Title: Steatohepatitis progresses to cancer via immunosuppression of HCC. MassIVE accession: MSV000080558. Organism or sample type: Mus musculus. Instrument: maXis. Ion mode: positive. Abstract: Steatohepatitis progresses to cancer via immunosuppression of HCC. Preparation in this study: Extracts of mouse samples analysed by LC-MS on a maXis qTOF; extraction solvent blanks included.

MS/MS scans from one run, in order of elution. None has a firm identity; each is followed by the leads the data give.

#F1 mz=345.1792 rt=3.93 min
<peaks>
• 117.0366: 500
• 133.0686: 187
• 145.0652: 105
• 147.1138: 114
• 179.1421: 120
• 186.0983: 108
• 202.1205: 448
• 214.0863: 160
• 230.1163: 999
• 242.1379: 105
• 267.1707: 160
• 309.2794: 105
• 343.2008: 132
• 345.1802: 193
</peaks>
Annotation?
C19H25N2O4+; most likely C19H24N2O4 as [M+H]+. No structure assigned. A better scan would help confirm this.
Peak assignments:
145.0652 = C10H9O+
147.1138 = C6H15N2O2+
179.1421 = C12H19O+
202.1205 = C13H16NO+
214.0863 = C13H12NO2+
230.1163 = C14H16NO2+
242.1379 = C12H20NO4+
345.1802 = C19H25N2O4+ (precursor)

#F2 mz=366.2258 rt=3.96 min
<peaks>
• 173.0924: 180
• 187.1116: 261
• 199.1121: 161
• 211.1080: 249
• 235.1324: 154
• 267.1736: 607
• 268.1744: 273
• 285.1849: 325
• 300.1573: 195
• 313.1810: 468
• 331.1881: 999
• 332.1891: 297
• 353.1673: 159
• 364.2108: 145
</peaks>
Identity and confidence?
Best ion formula, uncertain: C20H32NO5+.
Peak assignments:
187.1116 = C13H15O+
199.1121 = C14H15O+
235.1324 = C14H19O3+
267.1736 = C19H23O+ (loss of CH9NO4)
285.1849 = C19H25O2+ (loss of CH7NO3)
300.1573 = C18H22NO3+ (loss of C2H10O2)
313.1810 = C20H25O3+ (loss of 2 H2O + NH3)
331.1881 = C20H27O4+ (loss of H2O + NH3)

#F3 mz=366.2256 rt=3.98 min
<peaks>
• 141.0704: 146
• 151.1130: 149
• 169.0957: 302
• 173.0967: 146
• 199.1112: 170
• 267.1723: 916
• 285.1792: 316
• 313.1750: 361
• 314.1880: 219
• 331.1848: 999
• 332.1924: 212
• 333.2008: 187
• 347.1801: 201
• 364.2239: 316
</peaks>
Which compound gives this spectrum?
Best ion formula, uncertain: C20H32NO5+.

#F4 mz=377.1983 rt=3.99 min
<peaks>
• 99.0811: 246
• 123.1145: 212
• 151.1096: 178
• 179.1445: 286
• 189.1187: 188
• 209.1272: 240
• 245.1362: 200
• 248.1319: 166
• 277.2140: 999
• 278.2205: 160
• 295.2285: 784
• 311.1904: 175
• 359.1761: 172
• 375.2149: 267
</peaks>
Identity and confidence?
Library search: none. No formula scored well.

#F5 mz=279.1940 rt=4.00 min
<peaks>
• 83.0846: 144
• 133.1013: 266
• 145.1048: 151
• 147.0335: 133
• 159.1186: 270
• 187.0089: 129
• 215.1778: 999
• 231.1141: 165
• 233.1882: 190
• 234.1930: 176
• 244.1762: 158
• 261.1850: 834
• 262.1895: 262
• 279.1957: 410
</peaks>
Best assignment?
Best ion formula, uncertain: C17H27O3+.

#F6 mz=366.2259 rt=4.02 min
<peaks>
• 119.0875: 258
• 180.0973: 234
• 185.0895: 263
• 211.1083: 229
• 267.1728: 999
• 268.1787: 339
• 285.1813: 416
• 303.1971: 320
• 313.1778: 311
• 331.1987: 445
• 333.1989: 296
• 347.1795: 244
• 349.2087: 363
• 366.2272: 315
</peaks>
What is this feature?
Best ion formula, uncertain: C20H32NO5+. Much of the strong signal is not assigned to this ion.

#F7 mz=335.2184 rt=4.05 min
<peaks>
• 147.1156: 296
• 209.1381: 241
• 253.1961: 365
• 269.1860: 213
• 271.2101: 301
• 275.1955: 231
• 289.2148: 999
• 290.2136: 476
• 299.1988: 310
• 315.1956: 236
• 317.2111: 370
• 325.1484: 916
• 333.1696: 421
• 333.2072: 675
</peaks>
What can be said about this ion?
Composition C20H31O4+; not identified further. A better scan would help confirm this. Much of the strong signal is not assigned to this ion.

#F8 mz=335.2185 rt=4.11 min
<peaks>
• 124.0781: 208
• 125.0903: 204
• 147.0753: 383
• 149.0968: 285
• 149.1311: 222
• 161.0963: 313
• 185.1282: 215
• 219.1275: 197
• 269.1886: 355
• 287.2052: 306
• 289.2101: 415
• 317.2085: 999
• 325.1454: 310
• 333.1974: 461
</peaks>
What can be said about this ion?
Best ion formula, uncertain: C20H31O4+.

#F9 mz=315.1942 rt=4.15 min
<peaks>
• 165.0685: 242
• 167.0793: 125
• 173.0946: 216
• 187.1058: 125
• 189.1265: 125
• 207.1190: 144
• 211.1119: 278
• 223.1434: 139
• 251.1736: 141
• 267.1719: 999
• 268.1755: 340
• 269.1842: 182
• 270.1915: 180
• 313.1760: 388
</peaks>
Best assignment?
Best ion formula, uncertain: C20H27O3+.

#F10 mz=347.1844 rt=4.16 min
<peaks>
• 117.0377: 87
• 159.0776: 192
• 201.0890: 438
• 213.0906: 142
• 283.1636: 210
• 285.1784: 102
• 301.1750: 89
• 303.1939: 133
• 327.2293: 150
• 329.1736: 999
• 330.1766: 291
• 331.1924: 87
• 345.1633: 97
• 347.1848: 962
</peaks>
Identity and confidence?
C20H27O5+; most likely C20H26O5 as [M+H]+. No structure assigned.
Peak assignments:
201.0890 = C13H13O2+
213.0906 = C14H13O2+
303.1939 = C19H27O3+ (loss of CO2)
329.1736 = C20H25O4+ (loss of H2O)
347.1848 = C20H27O5+ (precursor)

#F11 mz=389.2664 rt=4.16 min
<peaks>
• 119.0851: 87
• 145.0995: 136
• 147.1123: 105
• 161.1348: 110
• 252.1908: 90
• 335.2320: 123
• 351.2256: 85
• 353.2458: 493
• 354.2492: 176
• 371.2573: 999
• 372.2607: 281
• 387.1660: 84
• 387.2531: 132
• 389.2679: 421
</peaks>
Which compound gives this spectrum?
Composition C24H37O4+; not identified further. A better scan would help confirm this.
Peak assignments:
119.0851 = C9H11+
145.0995 = C11H13+
353.2458 = C24H33O2+ (loss of 2 H2O)
371.2573 = C24H35O3+ (loss of H2O)
389.2679 = C24H37O4+ (precursor)

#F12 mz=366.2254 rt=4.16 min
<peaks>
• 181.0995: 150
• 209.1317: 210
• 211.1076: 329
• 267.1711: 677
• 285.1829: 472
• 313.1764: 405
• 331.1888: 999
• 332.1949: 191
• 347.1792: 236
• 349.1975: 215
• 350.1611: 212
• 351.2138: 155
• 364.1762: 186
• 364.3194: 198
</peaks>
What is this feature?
Best ion formula, uncertain: C20H32NO5+. Much of the strong signal is not assigned to this ion.

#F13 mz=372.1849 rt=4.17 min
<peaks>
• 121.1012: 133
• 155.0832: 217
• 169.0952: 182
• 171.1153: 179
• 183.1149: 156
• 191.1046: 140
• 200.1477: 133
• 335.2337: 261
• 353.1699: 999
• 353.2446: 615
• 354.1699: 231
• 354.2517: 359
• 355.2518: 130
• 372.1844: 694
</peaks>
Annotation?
Best ion formula, uncertain: C20H28NaO5+. What was isolated is the M+1 isotope of that ion.

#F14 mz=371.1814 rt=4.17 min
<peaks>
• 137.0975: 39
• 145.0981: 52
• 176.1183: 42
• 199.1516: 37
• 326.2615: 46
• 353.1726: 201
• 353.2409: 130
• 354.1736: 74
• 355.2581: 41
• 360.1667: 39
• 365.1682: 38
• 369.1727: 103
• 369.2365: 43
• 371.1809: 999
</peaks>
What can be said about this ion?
Best ion formula, uncertain: C20H28NaO5+. A better scan would help confirm this.

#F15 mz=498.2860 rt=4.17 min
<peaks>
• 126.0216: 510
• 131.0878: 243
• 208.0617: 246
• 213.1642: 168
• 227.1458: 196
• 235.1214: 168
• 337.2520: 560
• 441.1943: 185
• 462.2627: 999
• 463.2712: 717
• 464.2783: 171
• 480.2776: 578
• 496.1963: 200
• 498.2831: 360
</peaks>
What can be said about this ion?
Best ion formula, uncertain: C26H44NO6S+. Likely class: Steroids and steroid derivatives.
Peak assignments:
126.0216 = C2H8NO3S+
131.0878 = C7H15S+
213.1642 = C16H21+
227.1458 = C13H23OS+
462.2627 = C26H40NO4S+ (loss of 2 H2O)
480.2776 = C26H42NO5S+ (loss of H2O)
498.2831 = C26H44NO6S+ (precursor)

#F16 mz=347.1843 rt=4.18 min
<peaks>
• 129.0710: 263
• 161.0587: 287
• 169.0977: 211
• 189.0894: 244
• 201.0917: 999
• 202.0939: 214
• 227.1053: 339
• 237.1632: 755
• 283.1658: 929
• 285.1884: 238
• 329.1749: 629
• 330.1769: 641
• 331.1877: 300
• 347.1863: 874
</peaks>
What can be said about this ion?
C20H27O5+; most likely C20H26O5 as [M+H]+. No structure assigned.
Peak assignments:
129.0710 = C10H9+
161.0587 = C10H9O2+
189.0894 = C12H13O2+
201.0917 = C13H13O2+
227.1053 = C15H15O2+
237.1632 = C18H21+
329.1749 = C20H25O4+ (loss of H2O)
347.1863 = C20H27O5+ (precursor)

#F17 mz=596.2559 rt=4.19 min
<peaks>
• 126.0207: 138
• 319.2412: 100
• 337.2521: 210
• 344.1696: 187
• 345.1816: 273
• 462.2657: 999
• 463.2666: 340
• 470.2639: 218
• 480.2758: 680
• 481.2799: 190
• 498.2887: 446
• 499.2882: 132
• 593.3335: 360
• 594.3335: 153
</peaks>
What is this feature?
Tentatively 3-Sulfocholyltaurine, CC(CCC(=O)NCCS(=O)(=O)O)C1CCC2C3C(O)CC4CC(OS(=O)(=O)O)CCC4(C)C3CC(O)C12C or a related isomer (C26H45NO10S2, [M+H]+).
Chance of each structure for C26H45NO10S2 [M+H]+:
3-Sulfocholyltaurine, CC(CCC(=O)NCCS(=O)(=O)O)C1CCC2C3C(O)CC4CC(OS(=O)(=O)O)CCC4(C)C3CC(O)C12C, p=0.32
CC(CCC(=O)NCCS(=O)(=O)O)C1CCC2C3C(OS(=O)(=O)O)CC4CC(O)CCC4(C)C3CC(O)C12C, p=0.07
CC(CCC(=O)NCCS(=O)(=O)O)C1CCC2C3C(OS(=O)(=O)O)C(O)C4CC(O)CCC4(C)C3CCC12C, p=0.03
none of these, p=0.58
Peak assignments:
126.0207 = C2H8NO3S+
319.2412 = C24H31+
498.2887 = C26H44NO6S+ (loss of H2O4S)
499.2882 = C26H43O9+ (loss of H3NOS2)

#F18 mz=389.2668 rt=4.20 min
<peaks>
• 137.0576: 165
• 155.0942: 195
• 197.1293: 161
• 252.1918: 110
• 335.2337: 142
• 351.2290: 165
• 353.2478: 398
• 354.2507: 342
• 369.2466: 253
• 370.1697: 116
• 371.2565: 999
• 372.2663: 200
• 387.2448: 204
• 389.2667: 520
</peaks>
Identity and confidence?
Best ion formula, uncertain: C24H37O4+.

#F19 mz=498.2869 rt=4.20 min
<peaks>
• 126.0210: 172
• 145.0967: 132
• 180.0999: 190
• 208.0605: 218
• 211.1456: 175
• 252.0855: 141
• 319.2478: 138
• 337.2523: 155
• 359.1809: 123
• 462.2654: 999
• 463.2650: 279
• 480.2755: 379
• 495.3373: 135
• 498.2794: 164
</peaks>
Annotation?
C26H44NO6S+; most likely C26H43NO6S as [M+H]+. No structure assigned. Likely class: Steroids and steroid derivatives.
Peak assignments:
126.0210 = C2H8NO3S+
208.0605 = C10H10NO4+
462.2654 = C26H40NO4S+ (loss of 2 H2O)
480.2755 = C26H42NO5S+ (loss of H2O)

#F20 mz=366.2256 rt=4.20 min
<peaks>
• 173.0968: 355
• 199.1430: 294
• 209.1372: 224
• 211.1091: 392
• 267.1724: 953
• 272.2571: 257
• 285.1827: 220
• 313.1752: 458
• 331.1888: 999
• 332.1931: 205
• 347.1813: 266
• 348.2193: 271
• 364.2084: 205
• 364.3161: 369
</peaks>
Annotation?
Best ion formula, uncertain: C20H32NO5+.

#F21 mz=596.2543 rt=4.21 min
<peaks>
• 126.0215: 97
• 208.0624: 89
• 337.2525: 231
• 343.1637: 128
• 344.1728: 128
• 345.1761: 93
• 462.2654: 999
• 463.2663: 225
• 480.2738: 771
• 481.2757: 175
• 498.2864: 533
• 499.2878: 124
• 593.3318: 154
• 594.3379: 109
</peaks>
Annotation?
Tentatively 3-Sulfocholyltaurine, CC(CCC(=O)NCCS(=O)(=O)O)C1CCC2C3C(O)CC4CC(OS(=O)(=O)O)CCC4(C)C3CC(O)C12C or a related isomer (C26H45NO10S2, [M+H]+).
Chance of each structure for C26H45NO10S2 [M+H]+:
3-Sulfocholyltaurine, CC(CCC(=O)NCCS(=O)(=O)O)C1CCC2C3C(O)CC4CC(OS(=O)(=O)O)CCC4(C)C3CC(O)C12C, p=0.32
CC(CCC(=O)NCCS(=O)(=O)O)C1CCC2C3C(OS(=O)(=O)O)CC4CC(O)CCC4(C)C3CC(O)C12C, p=0.07
CC(CCC(=O)NCCS(=O)(=O)O)C1CCC2C3C(OS(=O)(=O)O)C(O)C4CC(O)CCC4(C)C3CCC12C, p=0.03
none of these, p=0.58
Peak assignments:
126.0215 = C2H8NO3S+
498.2864 = C26H44NO6S+ (loss of H2O4S)

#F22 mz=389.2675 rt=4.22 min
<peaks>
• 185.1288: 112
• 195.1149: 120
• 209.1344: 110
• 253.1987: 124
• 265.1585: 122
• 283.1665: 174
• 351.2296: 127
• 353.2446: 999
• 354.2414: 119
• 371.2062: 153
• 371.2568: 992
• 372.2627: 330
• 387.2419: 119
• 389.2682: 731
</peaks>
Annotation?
C24H37O4+; most likely C24H36O4 as [M+H]+. No structure assigned.
Chance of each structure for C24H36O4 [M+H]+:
3,12-Diketocholanic acid, CC(CCC(=O)O)C1CCC2C3CCC4CC(=O)CCC4(C)C3CC(=O)C12C, p=0.25
3beta-Hydroxy-11-oxo-5beta-chol-8-en-24-oic Acid, CC(CCC(=O)O)C1CCC2C3=C(C(=O)CC21C)C1(C)CCC(O)CC1CC3, p=0.04
none of these, p=0.71
Peak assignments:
195.1149 = C15H15+
209.1344 = C16H17+
353.2446 = C24H33O2+ (loss of 2 H2O)
371.2568 = C24H35O3+ (loss of H2O)
389.2682 = C24H37O4+ (precursor)

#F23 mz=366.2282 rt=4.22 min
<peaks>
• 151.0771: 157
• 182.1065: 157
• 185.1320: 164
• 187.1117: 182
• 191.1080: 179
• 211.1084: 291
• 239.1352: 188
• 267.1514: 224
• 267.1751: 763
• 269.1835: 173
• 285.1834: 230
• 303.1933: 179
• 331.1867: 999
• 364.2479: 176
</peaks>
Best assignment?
Best ion formula, uncertain: C20H32NO5+.
Peak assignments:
185.1320 = C14H17+
187.1117 = C13H15O+
191.1080 = C12H15O2+
267.1751 = C19H23O+ (loss of CH9NO4)
285.1834 = C19H25O2+ (loss of CH7NO3)
303.1933 = C19H27O3+ (loss of CH5NO2)
331.1867 = C20H27O4+ (loss of H2O + NH3)

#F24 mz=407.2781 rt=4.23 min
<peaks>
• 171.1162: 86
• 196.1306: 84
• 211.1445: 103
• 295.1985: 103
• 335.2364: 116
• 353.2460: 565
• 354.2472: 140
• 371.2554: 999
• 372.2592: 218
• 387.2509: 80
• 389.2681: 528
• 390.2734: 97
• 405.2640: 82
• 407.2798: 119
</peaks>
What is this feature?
Tentatively 3-Dehydrocholic acid, CC(CCC(=O)O)C1CCC2C3C(O)CC4CC(=O)CCC4(C)C3CC(O)C12C or a related isomer (C24H38O5, [M+H]+). Likely class: Steroids and steroid derivatives.
Chance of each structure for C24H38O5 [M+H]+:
3-Dehydrocholic acid, CC(CCC(=O)O)C1CCC2C3C(O)CC4CC(=O)CCC4(C)C3CC(O)C12C, p=0.24
none of these, p=0.76
Peak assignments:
171.1162 = C13H15+
335.2364 = C24H31O+ (loss of H8O4)
353.2460 = C24H33O2+ (loss of 3 H2O)
371.2554 = C24H35O3+ (loss of 2 H2O)
389.2681 = C24H37O4+ (loss of H2O)
407.2798 = C24H39O5+ (precursor)

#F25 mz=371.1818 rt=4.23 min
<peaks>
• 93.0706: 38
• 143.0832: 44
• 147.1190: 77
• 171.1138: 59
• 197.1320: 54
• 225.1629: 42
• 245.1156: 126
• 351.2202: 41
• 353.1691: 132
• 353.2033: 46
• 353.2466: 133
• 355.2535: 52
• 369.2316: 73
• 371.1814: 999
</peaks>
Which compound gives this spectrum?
Best ion formula, uncertain: C20H28NaO5+. A better scan would help confirm this.

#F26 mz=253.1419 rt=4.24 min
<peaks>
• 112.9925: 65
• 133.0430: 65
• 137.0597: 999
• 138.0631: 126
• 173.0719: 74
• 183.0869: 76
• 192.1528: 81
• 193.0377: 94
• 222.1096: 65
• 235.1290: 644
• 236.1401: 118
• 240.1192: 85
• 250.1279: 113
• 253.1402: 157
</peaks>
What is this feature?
C14H21O4+; most likely C14H20O4 as [M+H]+. No structure assigned. A better scan would help confirm this.
Peak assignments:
137.0597 = C8H9O2+
253.1402 = C14H21O4+ (precursor)

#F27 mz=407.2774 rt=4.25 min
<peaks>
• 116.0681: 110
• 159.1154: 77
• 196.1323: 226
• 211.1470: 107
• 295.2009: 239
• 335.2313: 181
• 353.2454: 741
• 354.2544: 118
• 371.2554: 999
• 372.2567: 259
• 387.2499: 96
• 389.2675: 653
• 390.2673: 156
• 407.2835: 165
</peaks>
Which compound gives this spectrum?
Tentatively 3-Dehydrocholic acid, CC(CCC(=O)O)C1CCC2C3C(O)CC4CC(=O)CCC4(C)C3CC(O)C12C or a related isomer (C24H38O5, [M+H]+).
Chance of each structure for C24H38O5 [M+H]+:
3-Dehydrocholic acid, CC(CCC(=O)O)C1CCC2C3C(O)CC4CC(=O)CCC4(C)C3CC(O)C12C, p=0.24
none of these, p=0.76
Peak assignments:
159.1154 = C12H15+
211.1470 = C16H19+
353.2454 = C24H33O2+ (loss of 3 H2O)
371.2554 = C24H35O3+ (loss of 2 H2O)
389.2675 = C24H37O4+ (loss of H2O)
407.2835 = C24H39O5+ (precursor)

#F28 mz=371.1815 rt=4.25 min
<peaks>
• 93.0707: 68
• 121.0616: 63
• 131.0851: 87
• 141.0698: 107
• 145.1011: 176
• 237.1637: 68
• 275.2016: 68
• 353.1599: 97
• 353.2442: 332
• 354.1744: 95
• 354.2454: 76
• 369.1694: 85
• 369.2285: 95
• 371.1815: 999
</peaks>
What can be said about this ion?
Best ion formula, uncertain: C20H28NaO5+. A better scan would help confirm this.

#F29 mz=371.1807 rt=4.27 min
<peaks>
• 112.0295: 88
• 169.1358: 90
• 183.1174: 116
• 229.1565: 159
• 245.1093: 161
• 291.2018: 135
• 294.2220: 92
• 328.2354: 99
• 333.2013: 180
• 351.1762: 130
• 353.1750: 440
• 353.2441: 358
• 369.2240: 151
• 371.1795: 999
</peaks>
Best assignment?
Best ion formula, uncertain: C20H28NaO5+. A better scan would help confirm this.
